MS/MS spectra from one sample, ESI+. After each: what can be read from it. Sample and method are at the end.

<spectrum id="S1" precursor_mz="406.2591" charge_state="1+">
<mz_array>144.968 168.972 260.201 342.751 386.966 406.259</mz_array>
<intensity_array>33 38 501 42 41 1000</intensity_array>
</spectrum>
Best ion formula, uncertain: C23H36NO5+. This scan alone may not settle the call. Retention time: 4.0 min.
Fragment ions: 406.259: C23H36NO5+ (precursor); 260.201: C17H26NO+

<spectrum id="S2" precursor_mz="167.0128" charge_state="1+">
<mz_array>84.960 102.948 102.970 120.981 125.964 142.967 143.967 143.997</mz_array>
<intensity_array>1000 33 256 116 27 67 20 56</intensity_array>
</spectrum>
Likely inorganic or metal-containing ion. Retention time: 4.0 min.

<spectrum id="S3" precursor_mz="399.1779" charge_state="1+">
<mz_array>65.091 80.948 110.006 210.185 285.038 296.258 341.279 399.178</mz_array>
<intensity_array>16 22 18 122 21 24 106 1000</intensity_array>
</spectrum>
Best ion formula, uncertain: C21H28NaO6+. Another ion of the same compound would help confirm this. Retention time: 4.0 min.

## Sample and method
Species: Homo sapiens
MS platform: Q Exactive
Sample: sampling clock time: 5:20; method: C18 positive mode Q Exactive; clinical group: sleep deprivation; time: Visit1; extract: methanol-water (4:1); material: blood plasma
Study: ONR Primary - Human-Plasma
Keywords: GNPS, metabolomics, sleep, humans
Accession: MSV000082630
